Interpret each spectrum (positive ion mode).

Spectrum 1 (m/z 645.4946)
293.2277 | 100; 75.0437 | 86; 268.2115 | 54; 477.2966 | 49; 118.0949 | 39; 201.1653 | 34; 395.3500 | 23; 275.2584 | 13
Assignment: Ion formula probably C43H65O4+. Eluted at 6.9 min.
Fragment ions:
- 75.0437 C3H7O2+
- 275.2584 C16H35O3+
- 293.2277 C22H29+
- 395.3500 C25H47O3+
- 477.2966 C31H41O4+ (C12H24 lost)
Possible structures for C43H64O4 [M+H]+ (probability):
- CCC=CCC=CCC=CCC=CCC=CCCCC(=O)OCC(C)OC(=O)CCCC=CCC=CCC=CCC=CCC=CCC (10%)
- none of these (90%)

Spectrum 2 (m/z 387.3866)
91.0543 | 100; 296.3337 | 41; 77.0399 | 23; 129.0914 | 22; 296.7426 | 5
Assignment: By mass alone: 129.0914 C7H13O2+, 91.0543 C7H7+. Possible markers: 91.0543 (benzyl or tropylium). No confident formula. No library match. Eluted at 8.6 min.

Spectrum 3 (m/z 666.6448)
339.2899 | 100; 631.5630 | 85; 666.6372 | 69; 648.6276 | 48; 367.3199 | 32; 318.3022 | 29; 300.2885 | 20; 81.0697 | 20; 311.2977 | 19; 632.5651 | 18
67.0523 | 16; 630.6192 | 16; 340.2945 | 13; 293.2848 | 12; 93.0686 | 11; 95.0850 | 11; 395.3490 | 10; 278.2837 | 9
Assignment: Likely the lipid Cer 42:1;O3 (C42H83NO4, [M+H]+). Eluted at 7.1 min.
Fragment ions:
- 81.0697 C6H9+
- 95.0850 C7H11+
- 278.2837 C19H36N+
- 293.2848 C20H37O+
- 300.2885 C18H38NO2+
- 339.2899 C21H39O3+
- 367.3199 C23H43O3+
- 395.3490 C25H47O3+
- 630.6192 C42H80NO2+ (2 H2O lost)
- 648.6276 C42H82NO3+ (H2O lost)
- 666.6372 precursor

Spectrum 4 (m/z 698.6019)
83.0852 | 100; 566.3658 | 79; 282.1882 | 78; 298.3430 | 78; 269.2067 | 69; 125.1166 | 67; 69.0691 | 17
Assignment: By mass alone: 83.0852 C6H11+, 69.0691 C5H9+. No confident formula. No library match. Eluted at 9.3 min.

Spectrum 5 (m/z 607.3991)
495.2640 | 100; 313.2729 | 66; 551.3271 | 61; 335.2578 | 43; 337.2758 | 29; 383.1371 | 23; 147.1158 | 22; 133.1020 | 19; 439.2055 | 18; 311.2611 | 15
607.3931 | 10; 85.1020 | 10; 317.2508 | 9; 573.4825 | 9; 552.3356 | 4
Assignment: By mass alone: 133.1020 C10H13+, 85.1020 C6H13+. No confident formula. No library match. Eluted at 6.5 min.

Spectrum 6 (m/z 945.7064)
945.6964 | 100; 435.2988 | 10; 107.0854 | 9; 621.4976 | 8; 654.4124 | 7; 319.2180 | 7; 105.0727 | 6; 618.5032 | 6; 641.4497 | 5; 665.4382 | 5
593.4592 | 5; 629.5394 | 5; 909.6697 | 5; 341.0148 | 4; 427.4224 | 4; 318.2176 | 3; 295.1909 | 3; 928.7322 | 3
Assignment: A weak lead: Hex2Cer 39:3;O2, C51H93NO13, [M+NH4]+. Eluted at 7.4 min.
Fragment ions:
- 107.0854 C8H11+
- 295.1909 C17H27O4+
- 318.2176 C20H30O3+•
- 319.2180 C22H27N2+
- 341.0148 C13H9O11+
- 435.2988 C28H39N2O2+
- 593.4592 C32H65O9+
- 621.4976 C37H67NO6+•
- 629.5394 C40H71NO4+•
- 945.6964 precursor

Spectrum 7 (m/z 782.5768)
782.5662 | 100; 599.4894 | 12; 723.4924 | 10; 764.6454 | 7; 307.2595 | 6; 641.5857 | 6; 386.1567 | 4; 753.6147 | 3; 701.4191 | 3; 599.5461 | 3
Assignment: Composition C42H82NNaO8P+; not identified further. This scan alone may not settle the call. Eluted at 6.8 min.

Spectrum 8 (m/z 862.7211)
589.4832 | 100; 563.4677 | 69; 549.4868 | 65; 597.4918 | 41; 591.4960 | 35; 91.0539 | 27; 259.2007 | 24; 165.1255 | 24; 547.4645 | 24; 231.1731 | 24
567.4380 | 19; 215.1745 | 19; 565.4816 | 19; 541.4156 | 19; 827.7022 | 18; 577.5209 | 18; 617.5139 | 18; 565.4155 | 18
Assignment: By mass alone: 91.0539 C7H7+. Possible markers: 91.0539 (benzyl or tropylium). No confident formula. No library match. Eluted at 7.3 min.

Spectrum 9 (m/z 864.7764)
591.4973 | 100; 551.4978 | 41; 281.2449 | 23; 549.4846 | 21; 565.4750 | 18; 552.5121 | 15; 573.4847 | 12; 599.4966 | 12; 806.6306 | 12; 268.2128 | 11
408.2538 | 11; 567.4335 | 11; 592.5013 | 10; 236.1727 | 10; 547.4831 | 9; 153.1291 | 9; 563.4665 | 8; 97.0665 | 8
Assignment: Ion formula probably C53H102NO7+. Eluted at 7.5 min.

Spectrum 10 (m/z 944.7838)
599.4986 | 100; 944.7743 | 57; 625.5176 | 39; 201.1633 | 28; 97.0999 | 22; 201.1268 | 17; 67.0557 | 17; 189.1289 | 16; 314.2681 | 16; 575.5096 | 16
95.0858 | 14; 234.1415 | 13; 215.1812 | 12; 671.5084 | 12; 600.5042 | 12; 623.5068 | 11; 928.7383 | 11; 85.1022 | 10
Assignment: By mass alone: 95.0858 C7H11+. No confident formula. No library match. Eluted at 7.7 min.

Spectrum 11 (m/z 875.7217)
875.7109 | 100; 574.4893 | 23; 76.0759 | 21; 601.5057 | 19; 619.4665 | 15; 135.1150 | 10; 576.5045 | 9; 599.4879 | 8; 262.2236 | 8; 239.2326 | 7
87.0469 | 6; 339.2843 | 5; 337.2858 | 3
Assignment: Ion formula probably C55H96NaO6+. This ion alone may not settle the call. Eluted at 7.7 min.

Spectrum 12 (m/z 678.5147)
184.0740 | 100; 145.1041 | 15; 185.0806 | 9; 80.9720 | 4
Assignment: Likely formula C36H72NO8P ([M+H]+, ion C36H73NO8P+). Likely class: Glycerophospholipids. Eluted at 5.8 min.
Fragment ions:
- 184.0740 C5H15NO4P+
- 185.0806 C9H13O4+

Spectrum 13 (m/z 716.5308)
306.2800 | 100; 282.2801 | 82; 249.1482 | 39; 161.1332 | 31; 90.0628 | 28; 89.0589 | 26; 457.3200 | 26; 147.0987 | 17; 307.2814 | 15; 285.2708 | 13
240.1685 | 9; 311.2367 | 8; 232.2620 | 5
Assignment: [M+H]+ of C39H74NO8P; a weak lead is LNAPE 16:0/N-18:2, CCCCCC=CCC=CCCCCCCCC(=O)NCCOP(=O)(O)OCC(O)COC(=O)CCCCCCCCCCCCCCC or something close to it. Eluted at 5.3 min.
Fragment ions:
- 161.1332 C12H17+
- 249.1482 C15H21O3+
- 282.2801 C18H36NO+
- 306.2800 C20H36NO+
- 311.2367 C22H31O+
Possible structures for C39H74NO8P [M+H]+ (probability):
- LNAPE 16:0/N-18:2, CCCCCC=CCC=CCCCCCCCC(=O)NCCOP(=O)(O)OCC(O)COC(=O)CCCCCCCCCCCCCCC (38%)
- CCCCCC=CCC=CCCCCCCCC(=O)OCC(O)COP(=O)(O)OCCNC(=O)CCCCCCCCCCCCCCC (4%)
- none of these (58%)

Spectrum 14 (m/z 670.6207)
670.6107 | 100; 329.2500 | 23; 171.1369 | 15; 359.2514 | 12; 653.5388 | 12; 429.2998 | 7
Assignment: Ion formula probably C42H81NNaO3+. This ion alone may not settle the call. Eluted at 7.2 min.

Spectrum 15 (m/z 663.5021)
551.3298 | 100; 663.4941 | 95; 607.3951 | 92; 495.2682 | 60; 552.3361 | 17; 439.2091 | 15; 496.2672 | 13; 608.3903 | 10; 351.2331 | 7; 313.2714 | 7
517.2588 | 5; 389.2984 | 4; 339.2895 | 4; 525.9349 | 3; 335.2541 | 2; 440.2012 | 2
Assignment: Ion formula probably C41H68NaO5+. This ion alone may not settle the call. Much of the strong signal is not assigned to this ion. Eluted at 6.7 min.

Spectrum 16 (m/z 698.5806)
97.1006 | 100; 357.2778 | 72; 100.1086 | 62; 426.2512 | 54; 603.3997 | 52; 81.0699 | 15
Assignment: By mass alone: 97.1006 C7H13+, 81.0699 C6H9+. No confident formula. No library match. Eluted at 12.7 min.

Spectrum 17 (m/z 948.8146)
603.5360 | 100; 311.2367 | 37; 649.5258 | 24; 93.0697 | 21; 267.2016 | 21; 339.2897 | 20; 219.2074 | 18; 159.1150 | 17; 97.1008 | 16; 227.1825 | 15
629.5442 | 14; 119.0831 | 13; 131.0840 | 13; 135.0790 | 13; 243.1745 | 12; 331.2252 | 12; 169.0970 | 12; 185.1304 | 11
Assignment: Ion formula probably C61H106NO6+. Likely class: Glycerolipids. Eluted at 7.9 min.
Fragment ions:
- 93.0697 C7H9+
- 97.1008 C7H13+
- 243.1745 C17H23O+
- 311.2367 C22H31O+
- 331.2252 C21H31O3+
- 339.2897 C21H39O3+
- 603.5360 C39H71O4+
- 649.5258 C39H71NO6+•

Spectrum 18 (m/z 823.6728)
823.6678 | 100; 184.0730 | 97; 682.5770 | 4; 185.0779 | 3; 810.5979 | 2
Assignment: Likely formula C48H91N2O6P ([M+H]+, ion C48H92N2O6P+). Likely class: Sphingolipids. Eluted at 6.8 min.
Fragment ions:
- 184.0730 C5H15NO4P+
- 823.6678 precursor

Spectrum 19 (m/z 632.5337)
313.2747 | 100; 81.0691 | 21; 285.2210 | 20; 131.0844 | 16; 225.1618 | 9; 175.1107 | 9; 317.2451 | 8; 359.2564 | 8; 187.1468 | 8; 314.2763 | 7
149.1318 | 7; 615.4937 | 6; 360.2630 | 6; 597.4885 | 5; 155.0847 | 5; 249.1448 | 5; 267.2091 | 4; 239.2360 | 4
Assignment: Ion formula probably C39H70NO5+. Eluted at 6.5 min.
Fragment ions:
- 81.0691 C6H9+
- 131.0844 C10H11+
- 149.1318 C11H17+
- 155.0847 C12H11+
- 175.1107 C12H15O+
- 187.1468 C14H19+
- 239.2360 C16H31O+
- 267.2091 C20H27+
- 285.2210 C20H29O+
- 313.2747 C19H37O3+
- 317.2451 C21H33O2+
- 359.2564 C23H35O3+
- 597.4885 C39H65O4+ (H2O + NH3 lost)
- 615.4937 C39H67O5+ (NH3 lost)

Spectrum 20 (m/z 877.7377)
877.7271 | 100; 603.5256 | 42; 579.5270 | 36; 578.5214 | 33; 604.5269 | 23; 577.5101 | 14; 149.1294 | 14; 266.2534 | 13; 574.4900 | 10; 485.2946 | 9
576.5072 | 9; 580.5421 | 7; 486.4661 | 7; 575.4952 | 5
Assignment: Ion formula probably C57H97O6+. This scan alone may not settle the call. Eluted at 7.8 min.

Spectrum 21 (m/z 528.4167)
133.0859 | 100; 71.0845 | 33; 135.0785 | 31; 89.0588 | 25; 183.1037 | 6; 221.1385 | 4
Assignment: [M+NH4]+ of C26H54O9; a weak lead is CCCCCCCCCCOCCOCCOCCOCCOCCOCCOCCOCCO or something close to it. Likely class: Organooxygen compounds. Eluted at 7.3 min.
Fragment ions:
- 71.0845 C5H11+
- 89.0588 C4H9O2+
- 133.0859 C6H13O3+
- 221.1385 C10H21O5+
Possible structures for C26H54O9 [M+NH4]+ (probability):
- CCCCCCCCCCOCCOCCOCCOCCOCCOCCOCCOCCO (37%)
- none of these (63%)

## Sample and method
Acquired on: 6560 Q-TOF LC/MS
Study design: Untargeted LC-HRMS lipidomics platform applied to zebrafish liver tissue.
This injection: run type: pooled QC
Study: Lipidomics of zebrafish liver tissues
